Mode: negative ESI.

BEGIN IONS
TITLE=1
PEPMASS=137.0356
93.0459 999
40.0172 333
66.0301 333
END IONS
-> Composition C6H5N2O2-; not identified further. Possibly formed in the source. Confidence 1.00. RT = 6.4 min.
Annotated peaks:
- 93.0459: C5H5N2- (CO2 lost)

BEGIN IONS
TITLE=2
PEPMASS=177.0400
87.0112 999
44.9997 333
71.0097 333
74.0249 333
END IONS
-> Best ion formula, uncertain: C6H9O6-. Much of the strong signal is not assigned to this ion. RT = 6.4 min

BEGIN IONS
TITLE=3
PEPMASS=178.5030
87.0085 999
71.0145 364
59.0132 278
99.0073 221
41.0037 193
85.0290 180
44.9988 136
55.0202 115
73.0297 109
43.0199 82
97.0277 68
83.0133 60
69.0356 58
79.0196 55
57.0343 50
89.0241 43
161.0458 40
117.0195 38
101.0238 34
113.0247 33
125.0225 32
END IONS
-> No formula scored well. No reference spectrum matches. The spectrum may be mixed. RT = 6.4 min

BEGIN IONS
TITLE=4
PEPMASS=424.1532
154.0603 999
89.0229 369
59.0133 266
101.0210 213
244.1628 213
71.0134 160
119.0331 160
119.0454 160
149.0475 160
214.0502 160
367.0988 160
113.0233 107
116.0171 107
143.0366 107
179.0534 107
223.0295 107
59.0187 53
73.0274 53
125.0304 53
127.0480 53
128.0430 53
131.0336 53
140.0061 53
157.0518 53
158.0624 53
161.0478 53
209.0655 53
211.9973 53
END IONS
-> Fragments with one fitting formula: 71.0134 C3H3O2-, 59.0133 C2H3O2-. Candidate ion formulas, none certain: C19H26N3O6S- (91% of fragment height). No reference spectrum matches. RT = 6.4 min

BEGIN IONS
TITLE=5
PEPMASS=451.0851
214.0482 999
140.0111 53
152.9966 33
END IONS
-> Best ion formula, uncertain: C10H26N2NaO12P2-. Another ion of the same compound would help confirm this. Confidence 0.76. RT = 6.4 min

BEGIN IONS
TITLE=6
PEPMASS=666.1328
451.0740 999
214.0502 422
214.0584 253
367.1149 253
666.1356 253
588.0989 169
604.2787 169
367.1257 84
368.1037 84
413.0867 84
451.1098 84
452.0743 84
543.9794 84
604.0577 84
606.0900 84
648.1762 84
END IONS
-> Candidate ion formulas, none certain: C28H28NO18- (84% of fragment height). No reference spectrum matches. RT = 6.4 min

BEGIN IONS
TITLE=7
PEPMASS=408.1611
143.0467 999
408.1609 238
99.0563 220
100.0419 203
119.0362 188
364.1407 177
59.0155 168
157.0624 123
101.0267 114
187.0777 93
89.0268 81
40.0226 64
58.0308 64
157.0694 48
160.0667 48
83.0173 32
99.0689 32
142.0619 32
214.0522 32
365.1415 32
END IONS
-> Fragments with one fitting formula: 99.0563 C4H7N2O-, 58.0308 C2H4NO-. No formula scored well. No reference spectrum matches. RT = 6.4 min

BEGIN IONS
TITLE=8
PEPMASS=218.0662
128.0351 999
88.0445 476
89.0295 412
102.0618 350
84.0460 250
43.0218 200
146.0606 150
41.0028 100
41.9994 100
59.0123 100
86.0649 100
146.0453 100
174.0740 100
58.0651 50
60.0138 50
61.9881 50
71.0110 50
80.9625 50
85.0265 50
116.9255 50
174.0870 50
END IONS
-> Ion C8H12NO6-, likely [M-H]- of C8H13NO6; structure open. Much of the strong signal is not assigned to this ion. RT = 6.4 min

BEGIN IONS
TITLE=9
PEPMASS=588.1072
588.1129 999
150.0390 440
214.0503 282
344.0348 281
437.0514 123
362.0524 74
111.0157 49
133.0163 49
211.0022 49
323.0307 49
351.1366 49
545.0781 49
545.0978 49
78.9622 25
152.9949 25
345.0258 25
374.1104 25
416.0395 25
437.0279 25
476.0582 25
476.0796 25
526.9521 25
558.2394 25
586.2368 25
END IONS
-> Ion C19H23N7O13P-, likely [M-H]- of C19H24N7O13P; structure open. Confidence 0.80. RT = 6.4 min.
Candidates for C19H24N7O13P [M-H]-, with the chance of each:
- Nc1nc2c(ncn2C2OC(CO)C(OP(=O)(O)OCC3OC(n4ccc(=O)[nH]c4=O)C(O)C3O)C2O)c(=O)[nH]1 (29%)
- N=c1nc(O)c2ncn(C3OC(COP(=O)(O)OC4C(O)C(CO)OC4n4ccc(O)nc4=O)C(O)C3O)c2[nH]1 (15%)
- Nc1nc2c(ncn2C2OC(COP(=O)(O)OC3C(CO)OC(n4ccc(=O)[nH]c4=O)C3O)C(O)C2O)c(=O)[nH]1 (12%)
- Nc1nc2c(ncn2C2OC(CO)C(O)C2OP(=O)(O)OC2C(O)C(CO)OC2n2ccc(=O)[nH]c2=O)c(=O)[nH]1 (5%)
- Nc1nc2c(ncn2C2OC(COP(=O)(O)OCC3OC(n4ccc(=O)[nH]c4=O)C(O)C3O)C(O)C2O)c(=O)[nH]1 (4%)
- other (35%)

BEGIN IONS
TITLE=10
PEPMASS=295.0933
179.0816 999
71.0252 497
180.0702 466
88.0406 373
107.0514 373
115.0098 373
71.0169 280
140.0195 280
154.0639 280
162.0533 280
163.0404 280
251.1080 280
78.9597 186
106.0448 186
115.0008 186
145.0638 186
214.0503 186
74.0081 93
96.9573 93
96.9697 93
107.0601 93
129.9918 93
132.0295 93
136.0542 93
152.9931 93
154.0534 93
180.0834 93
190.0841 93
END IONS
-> [M-H]- of C13H16N2O6; probably Tyrosyl-Aspartate, NC(Cc1ccc(O)cc1)C(=O)NC(CC(=O)O)C(=O)O or a near isomer. Confidence 0.70. RT = 6.4 min.
Candidates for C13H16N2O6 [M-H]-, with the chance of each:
- Tyrosyl-Aspartate, NC(Cc1ccc(O)cc1)C(=O)NC(CC(=O)O)C(=O)O (70%)
- other (30%)
Annotated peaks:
- 71.0252: C2H3N2O-
- 88.0406: C3H6NO2-
- 107.0514: C7H7O-
- 107.0601: C6H7N2-
- 132.0295: C4H6NO4-
- 140.0195: C2H6NO6-
- 163.0404: C9H7O3-
- 179.0816: C9H11N2O2-
- 214.0503: C12H8NO3- (CH7NO3 lost)

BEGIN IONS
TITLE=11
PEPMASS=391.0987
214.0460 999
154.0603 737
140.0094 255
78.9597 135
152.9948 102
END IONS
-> Candidate ion formulas, none certain: C13H20N4O8P- (100% of fragment height). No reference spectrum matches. RT = 6.5 min

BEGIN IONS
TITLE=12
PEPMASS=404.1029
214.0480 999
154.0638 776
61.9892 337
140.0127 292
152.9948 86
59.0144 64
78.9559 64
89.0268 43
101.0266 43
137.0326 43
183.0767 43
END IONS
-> Fragments with one fitting formula: 59.0144 C2H3O2-. No formula scored well. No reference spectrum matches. The spectrum may be mixed. RT = 6.5 min

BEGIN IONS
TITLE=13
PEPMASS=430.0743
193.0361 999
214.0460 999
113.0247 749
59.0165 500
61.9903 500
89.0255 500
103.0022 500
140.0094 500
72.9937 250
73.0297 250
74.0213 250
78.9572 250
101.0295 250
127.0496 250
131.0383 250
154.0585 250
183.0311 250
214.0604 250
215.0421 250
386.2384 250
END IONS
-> Fragments with one fitting formula: 113.0247 C5H5O3-, 103.0022 C3H3O4-, 73.0297 C3H5O2-, 72.9937 C2HO3-. Possible markers: 113.0247 (hexuronic acid or hexose fragment). No formula scored well. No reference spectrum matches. RT = 6.5 min

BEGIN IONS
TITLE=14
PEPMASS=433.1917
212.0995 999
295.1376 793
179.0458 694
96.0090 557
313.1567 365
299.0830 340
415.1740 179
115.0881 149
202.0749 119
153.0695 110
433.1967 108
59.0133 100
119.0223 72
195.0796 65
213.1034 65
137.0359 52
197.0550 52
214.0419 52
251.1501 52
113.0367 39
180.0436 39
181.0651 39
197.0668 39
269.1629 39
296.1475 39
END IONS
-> Best ion formula, uncertain: C17H29N4O9-. Confidence 0.61. RT = 6.5 min.
Candidates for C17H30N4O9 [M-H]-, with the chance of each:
- CC(=O)NC1C(NC(=O)CC(NC(=O)C(N)C(C)C)C(=O)O)OC(CO)C(O)C1O (in silico) (16%)
- other (84%)
Annotated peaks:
- 59.0133: C2H3O2-
- 96.0090: C4H2NO2-
- 115.0881: C5H11N2O-
- 137.0359: C6H5N2O2-
- 153.0695: C12H9-
- 179.0458: C8H7N2O3-
- 197.0550: C8H9N2O4-
- 295.1376: C12H23O8-
- 299.0830: C7H15N4O9-
- 433.1967: C17H29N4O9- (precursor)

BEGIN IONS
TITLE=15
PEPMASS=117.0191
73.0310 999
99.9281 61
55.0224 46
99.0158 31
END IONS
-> Composition C4H5O4-; not identified further. This scan alone may not settle the call. RT = 6.5 min

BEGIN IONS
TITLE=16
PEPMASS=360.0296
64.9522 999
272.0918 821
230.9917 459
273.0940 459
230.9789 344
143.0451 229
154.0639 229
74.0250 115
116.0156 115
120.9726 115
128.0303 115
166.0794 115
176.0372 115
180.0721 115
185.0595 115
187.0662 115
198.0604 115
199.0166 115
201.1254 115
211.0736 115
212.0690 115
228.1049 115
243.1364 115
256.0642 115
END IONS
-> Ion C10H15N3NaO6S2-, likely [M+Na-2H]- of C10H17N3O6S2; structure open. Another ion of the same compound would help confirm this. Confidence 0.88. The spectrum may be mixed. RT = 6.5 min.
Annotated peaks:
- 64.9522: HS2-
- 74.0250: C2H4NO2-
- 154.0639: C9H9NNa-
- 198.0604: C9H12NO2S-
- 211.0736: C9H11N2O4-
- 230.9789: C8H7O4S2-
- 230.9917: C7H7N2O3S2-
- 256.0642: C9H15NNaO4S-

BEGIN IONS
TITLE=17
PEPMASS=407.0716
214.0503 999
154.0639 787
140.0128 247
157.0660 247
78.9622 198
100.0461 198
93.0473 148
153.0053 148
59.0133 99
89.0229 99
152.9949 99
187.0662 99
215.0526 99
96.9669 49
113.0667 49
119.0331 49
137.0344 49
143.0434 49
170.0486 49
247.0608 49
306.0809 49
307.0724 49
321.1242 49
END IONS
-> Fragments with one fitting formula: 89.0229 C3H5O3-, 59.0133 C2H3O2-. No formula scored well. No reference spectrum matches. RT = 6.5 min

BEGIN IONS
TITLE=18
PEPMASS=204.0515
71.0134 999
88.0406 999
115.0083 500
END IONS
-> Best ion formula, uncertain: C7H10NO6-. Likely class: Carboxylic acids and derivatives. Confidence 0.84. RT = 6.5 min.
Annotated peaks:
- 71.0134: C3H3O2-
- 88.0406: C3H6NO2-

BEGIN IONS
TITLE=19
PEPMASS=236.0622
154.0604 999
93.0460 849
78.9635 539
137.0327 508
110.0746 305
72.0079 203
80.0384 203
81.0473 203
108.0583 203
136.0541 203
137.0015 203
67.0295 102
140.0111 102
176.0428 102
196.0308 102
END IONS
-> Fragments with one fitting formula: 72.0079 C2H2NO2-, 67.0295 C3H3N2-. No formula scored well. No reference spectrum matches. The spectrum may be mixed. RT = 6.5 min

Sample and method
Organism: Homo sapiens
MS platform: ABI Sciex 6600 TripleTOF
Genotype: wild type
Strain: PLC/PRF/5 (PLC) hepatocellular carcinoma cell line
Material: Cultured cells
This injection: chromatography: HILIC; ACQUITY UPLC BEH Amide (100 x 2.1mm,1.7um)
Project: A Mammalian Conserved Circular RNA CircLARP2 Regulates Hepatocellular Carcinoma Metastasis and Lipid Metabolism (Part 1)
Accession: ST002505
